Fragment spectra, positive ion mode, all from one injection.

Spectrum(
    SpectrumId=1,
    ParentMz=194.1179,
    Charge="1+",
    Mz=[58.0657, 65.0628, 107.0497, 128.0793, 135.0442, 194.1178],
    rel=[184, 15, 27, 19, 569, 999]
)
Tentatively (4-carboxyphenyl)methyl-trimethylazanium, C[N+](C)(C)Cc1ccc(C(=O)O)cc1 or a related isomer (C11H16NO2, [M]+). RT = 555 s.
Annotated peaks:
- 194.1178 C11H16NO2+ (precursor)
- 135.0442 C8H7O2+ (loss of C3H9N)
- 107.0497 C7H7O+ (loss of C4H9NO)
- 58.0657 C3H8N+ (loss of C8H8O2)
Possible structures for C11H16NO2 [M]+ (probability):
- (4-carboxyphenyl)methyl-trimethylazanium, C[N+](C)(C)Cc1ccc(C(=O)O)cc1: 0.35
- (3-carboxyphenyl)methyl-trimethylazanium, C[N+](C)(C)Cc1cccc(C(=O)O)c1: 0.06
- something else: 0.59

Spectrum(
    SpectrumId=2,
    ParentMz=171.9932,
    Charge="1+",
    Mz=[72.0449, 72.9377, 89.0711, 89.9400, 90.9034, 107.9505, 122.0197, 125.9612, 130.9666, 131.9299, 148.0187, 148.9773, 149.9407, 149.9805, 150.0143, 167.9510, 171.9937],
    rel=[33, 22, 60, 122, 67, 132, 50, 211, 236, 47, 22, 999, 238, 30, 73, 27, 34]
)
Reads as inorganic or metal-containing ion. RT = 586 s

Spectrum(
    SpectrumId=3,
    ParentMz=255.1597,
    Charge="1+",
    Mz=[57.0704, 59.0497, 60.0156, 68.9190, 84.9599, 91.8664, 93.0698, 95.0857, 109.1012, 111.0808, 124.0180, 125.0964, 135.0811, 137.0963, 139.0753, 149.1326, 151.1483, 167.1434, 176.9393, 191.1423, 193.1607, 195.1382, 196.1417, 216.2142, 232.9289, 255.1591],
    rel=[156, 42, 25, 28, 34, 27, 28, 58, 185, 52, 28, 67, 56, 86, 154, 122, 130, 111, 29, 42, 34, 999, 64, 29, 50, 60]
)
Ion C14H23O4+, likely [M+H]+ of C14H22O4; structure open. RT = 619 s.
Annotated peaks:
- 255.1591 C14H23O4+ (precursor)
- 195.1382 C12H19O2+ (loss of C2H4O2)
- 191.1423 C13H19O+ (loss of CH2O2 + H2O)
- 167.1434 C11H19O+ (loss of C3H4O3)
- 151.1483 C11H19+ (loss of C3H4O4)
- 149.1326 C11H17+ (loss of C3H6O4)
- 139.0753 C8H11O2+ (loss of C6H12O2)
- 137.0963 C9H13O+ (loss of C5H10O3)
- 135.0811 C9H11O+ (loss of C5H12O3)
- 125.0964 C8H13O+ (loss of C6H10O3)
- 111.0808 C7H11O+ (loss of C7H12O3)
- 109.1012 C8H13+ (loss of C6H10O4)
- 95.0857 C7H11+ (loss of C7H12O4)
- 59.0497 C3H7O+ (loss of C11H16O3)
- 57.0704 C4H9+ (loss of C10H14O4)

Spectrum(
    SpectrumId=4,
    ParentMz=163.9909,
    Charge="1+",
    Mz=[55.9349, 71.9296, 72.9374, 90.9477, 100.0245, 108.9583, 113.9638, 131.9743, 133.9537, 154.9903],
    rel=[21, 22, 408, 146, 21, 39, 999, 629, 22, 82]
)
Reads as inorganic or metal-containing ion. RT = 631 s

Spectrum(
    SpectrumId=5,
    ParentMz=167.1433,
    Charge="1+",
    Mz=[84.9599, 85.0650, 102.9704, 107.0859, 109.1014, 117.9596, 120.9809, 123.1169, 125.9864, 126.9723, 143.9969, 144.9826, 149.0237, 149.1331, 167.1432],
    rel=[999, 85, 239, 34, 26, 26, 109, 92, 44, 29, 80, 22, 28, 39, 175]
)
The ion is C11H19O+. A better scan would help confirm this. Some main peaks are unassigned, so the spectrum may be mixed. RT = 617 s

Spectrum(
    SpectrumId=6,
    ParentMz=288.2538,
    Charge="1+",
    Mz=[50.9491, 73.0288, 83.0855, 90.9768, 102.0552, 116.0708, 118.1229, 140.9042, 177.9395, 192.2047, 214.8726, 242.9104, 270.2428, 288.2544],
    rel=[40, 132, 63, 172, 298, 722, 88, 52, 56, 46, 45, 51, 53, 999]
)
[M+H]+ of C16H33NO3; probably 2-(dodecylamino)-3-hydroxybutanoic acid, CCCCCCCCCCCCNC(C(=O)O)C(C)O or a near isomer. RT = 622 s.
Annotated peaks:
- 288.2544 C16H34NO3+ (precursor)
- 270.2428 C16H32NO2+ (loss of H2O)
- 118.1229 C6H16NO+ (loss of C10H18O2)
- 116.0708 C5H10NO2+ (loss of C11H24O)
- 102.0552 C4H8NO2+ (loss of C12H26O)
- 83.0855 C6H11+
- 73.0288 C3H5O2+
Possible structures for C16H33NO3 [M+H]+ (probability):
- 2-(dodecylamino)-3-hydroxybutanoic acid, CCCCCCCCCCCCNC(C(=O)O)C(C)O: 0.17
- 3-[2-hydroxydodecyl(methyl)amino]propanoic acid, CCCCCCCCCCC(O)CN(C)CCC(=O)O: 0.06
- something else: 0.77

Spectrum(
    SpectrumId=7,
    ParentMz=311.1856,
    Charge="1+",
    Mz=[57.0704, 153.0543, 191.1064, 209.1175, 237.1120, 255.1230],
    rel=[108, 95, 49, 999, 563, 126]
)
Ion C17H27O5+, likely [M+H]+ of C17H26O5; structure open. RT = 623 s.
Annotated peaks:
- 255.1230 C13H19O5+ (loss of C4H8)
- 237.1120 C13H17O4+ (loss of C4H10O)
- 209.1175 C12H17O3+ (loss of C5H10O2)
- 191.1064 C12H15O2+ (loss of C5H12O3)
- 153.0543 C8H9O3+ (loss of C9H18O2)
- 57.0704 C4H9+

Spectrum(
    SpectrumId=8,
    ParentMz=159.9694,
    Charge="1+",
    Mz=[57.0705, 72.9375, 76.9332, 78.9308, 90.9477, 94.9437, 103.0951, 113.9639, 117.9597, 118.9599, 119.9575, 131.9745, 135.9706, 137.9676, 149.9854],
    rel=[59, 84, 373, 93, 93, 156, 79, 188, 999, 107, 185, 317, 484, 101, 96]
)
Reads as inorganic or metal-containing ion. RT = 627 s

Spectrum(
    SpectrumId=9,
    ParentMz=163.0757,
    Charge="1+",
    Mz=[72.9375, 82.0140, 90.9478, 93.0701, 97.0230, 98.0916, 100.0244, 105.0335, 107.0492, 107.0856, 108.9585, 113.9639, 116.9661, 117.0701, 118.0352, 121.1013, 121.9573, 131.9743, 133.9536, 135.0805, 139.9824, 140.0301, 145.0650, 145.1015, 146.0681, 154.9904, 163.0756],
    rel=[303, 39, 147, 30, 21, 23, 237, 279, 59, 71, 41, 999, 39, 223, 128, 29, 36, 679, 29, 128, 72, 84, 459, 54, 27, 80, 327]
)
Tentative composition C10H11O2+. Some main peaks are unassigned, so the spectrum may be mixed. RT = 616 s

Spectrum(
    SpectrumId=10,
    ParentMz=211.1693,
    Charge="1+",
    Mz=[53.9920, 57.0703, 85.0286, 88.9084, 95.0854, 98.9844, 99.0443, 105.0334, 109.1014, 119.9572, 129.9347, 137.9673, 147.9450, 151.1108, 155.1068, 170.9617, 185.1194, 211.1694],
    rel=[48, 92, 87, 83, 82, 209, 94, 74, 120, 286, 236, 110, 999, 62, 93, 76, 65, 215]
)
Tentative composition C13H23O2+. This spectrum alone may not be enough to confirm it. Some main peaks are unassigned, so the spectrum may be mixed. RT = 633 s

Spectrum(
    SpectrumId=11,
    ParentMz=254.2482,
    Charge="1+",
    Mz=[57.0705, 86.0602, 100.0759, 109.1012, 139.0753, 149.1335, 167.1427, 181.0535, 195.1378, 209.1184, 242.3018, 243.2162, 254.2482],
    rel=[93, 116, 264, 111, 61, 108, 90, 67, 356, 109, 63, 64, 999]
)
Low-mass fragments fit 109.1012 C8H13+, 100.0759 C5H10NO+, 86.0602 C4H8NO+, 57.0705 C4H9+. RT = 622 s

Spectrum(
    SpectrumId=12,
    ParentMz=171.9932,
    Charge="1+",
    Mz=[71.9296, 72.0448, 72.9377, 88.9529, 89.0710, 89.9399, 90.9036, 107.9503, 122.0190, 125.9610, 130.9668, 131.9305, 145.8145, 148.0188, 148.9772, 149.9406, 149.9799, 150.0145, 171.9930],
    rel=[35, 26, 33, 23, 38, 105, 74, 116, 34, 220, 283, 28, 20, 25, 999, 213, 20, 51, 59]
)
Reads as inorganic or metal-containing ion. RT = 555 s

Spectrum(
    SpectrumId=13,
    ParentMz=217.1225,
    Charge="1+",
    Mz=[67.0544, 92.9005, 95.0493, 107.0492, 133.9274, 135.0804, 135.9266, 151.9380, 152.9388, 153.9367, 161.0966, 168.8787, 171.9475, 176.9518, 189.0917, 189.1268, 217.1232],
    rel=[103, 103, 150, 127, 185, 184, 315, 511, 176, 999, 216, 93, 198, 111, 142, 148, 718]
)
The ion is C14H17O2+. This ion alone may not settle the call. RT = 628 s

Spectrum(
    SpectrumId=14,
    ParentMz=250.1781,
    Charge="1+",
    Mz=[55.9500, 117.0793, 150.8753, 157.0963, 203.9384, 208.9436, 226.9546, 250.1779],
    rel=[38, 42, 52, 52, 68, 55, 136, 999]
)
Reads as inorganic or metal-containing ion. A better scan would help confirm this. RT = 618 s

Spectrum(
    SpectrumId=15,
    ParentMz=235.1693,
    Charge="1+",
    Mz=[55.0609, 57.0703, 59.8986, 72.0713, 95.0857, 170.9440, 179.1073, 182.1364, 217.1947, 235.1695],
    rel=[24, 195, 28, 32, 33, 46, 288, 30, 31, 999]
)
Tentatively 3,5-Ditert-butyl-4-hydroxybenzaldehyde, CC(C)(C)c1cc(C=O)cc(C(C)(C)C)c1O or a related isomer (C15H22O2, [M+H]+). RT = 632 s.
Annotated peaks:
- 235.1695 C15H23O2+ (precursor)
- 179.1073 C11H15O2+ (loss of C4H8)
- 95.0857 C7H11+ (loss of C8H12O2)
- 57.0703 C4H9+ (loss of C11H14O2)
Possible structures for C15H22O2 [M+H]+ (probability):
- 3,5-Ditert-butyl-4-hydroxybenzaldehyde, CC(C)(C)c1cc(C=O)cc(C(C)(C)C)c1O: 0.50
- 3,5-Di-tert-butylsalicylaldehyde, CC(C)(C)c1cc(C=O)c(O)c(C(C)(C)C)c1: 0.06
- something else: 0.44

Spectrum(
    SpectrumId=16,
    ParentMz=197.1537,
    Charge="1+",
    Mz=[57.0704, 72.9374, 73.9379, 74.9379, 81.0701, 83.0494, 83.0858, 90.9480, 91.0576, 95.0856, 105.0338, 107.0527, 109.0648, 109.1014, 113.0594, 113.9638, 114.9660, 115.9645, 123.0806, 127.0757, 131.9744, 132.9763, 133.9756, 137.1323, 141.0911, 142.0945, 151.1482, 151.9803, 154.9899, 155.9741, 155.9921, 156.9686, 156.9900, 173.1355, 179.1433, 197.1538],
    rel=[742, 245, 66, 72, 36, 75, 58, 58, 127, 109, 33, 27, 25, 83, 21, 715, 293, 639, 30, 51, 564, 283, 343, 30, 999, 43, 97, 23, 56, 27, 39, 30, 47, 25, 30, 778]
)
The ion is C12H21O2+. A better scan would help confirm this. Some main peaks are unassigned, so the spectrum may be mixed. RT = 630 s

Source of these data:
Study organism: Bacteria
MS platform: Q Exactive
Preparation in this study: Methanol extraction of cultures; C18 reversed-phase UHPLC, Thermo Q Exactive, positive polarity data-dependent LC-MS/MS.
Study design: Cheese-associated bacterial cultures were grown under different levels of iron limitation, with and without added iron, and extracted with methanol to look for siderophores. Cultures of two isolates and a CCA medium series are compared across dilution levels of the medium.
Strain: JB232
Study: Cheese culture extracts 20190516
